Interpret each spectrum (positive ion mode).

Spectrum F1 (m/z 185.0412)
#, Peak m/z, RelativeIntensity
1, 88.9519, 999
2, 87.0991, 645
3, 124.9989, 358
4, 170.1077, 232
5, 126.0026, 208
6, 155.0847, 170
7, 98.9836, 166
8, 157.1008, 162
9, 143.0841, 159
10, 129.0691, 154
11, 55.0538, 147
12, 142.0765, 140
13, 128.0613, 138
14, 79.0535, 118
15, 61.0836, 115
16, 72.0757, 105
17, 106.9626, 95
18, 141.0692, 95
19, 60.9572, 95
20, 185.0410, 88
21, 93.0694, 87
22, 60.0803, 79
Small ions: 55.0538 C4H7+. RT = 15.5 min

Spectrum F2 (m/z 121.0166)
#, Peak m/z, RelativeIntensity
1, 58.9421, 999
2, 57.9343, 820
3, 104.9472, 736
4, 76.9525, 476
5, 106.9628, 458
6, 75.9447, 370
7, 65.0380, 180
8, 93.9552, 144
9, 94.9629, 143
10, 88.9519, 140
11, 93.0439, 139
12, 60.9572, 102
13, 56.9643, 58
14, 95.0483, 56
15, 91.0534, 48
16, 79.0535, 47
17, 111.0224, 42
Reads as inorganic or metal-containing ion. RT = 15.5 min

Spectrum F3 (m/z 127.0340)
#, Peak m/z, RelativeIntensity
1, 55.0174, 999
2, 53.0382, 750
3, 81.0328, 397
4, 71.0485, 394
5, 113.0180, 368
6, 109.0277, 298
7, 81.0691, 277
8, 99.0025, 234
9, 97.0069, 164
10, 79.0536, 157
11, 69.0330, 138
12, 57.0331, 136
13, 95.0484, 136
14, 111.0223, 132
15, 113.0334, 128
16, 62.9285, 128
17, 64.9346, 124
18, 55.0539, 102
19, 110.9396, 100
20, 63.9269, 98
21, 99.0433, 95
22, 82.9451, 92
Mass differences fit C2H4 to 99.0025. Small ions: 71.0485 C4H7O+, 53.0382 C4H5+. RT = 15.5 min

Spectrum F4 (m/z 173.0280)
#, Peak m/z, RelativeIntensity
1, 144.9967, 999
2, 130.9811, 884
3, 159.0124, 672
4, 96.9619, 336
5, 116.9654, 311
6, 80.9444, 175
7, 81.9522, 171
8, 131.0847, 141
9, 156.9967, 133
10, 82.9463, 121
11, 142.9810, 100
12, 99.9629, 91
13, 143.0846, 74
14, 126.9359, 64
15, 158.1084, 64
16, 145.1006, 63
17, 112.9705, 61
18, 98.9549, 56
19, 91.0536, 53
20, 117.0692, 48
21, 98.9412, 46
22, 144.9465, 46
Reads as inorganic or metal-containing ion. A better scan would help confirm this. RT = 15.5 min

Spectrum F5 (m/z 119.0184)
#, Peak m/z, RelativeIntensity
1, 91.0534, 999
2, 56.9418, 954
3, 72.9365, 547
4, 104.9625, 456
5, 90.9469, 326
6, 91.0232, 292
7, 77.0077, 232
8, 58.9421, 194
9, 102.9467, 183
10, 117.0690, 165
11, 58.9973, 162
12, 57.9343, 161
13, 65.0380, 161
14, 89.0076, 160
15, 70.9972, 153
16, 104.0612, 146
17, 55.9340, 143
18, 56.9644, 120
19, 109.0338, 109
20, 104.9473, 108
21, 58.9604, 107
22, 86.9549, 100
Reads as inorganic or metal-containing ion. A better scan would help confirm this. RT = 15.5 min

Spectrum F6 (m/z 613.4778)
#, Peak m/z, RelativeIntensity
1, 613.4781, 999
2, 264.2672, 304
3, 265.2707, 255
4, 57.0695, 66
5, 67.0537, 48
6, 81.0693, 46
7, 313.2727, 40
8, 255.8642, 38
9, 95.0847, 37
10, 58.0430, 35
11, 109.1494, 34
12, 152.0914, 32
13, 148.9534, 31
Small ions: 95.0847 C7H11+, 81.0693 C6H9+, 67.0537 C5H7+, 57.0695 C4H9+. RT = 15.5 min

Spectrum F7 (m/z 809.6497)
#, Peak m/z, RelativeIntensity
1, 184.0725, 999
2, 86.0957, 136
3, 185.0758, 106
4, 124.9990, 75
Likely the lipid SM 42:4;O2 (C47H89N2O6P, [M+H]+). Another ion of the same compound would help confirm this. RT = 15.5 min

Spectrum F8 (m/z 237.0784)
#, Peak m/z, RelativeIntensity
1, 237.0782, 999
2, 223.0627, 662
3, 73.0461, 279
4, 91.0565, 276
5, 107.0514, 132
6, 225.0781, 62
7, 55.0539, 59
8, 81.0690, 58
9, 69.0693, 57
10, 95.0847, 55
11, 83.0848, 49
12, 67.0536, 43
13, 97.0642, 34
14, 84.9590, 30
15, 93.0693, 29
Reads as siloxane background ion. RT = 15.5 min

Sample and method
Organism: Homo sapiens
Mass spectrometer: Orbitrap Fusion Lumos
Study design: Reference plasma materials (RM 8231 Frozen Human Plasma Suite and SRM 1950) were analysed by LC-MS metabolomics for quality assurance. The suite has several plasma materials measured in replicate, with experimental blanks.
Group: suite 2 material A
Material: plasma (NIST RM 8231 suite)
Extract: cold ethanol protein precipitation
Method: C18 HSS T3, positive mode
Dataset: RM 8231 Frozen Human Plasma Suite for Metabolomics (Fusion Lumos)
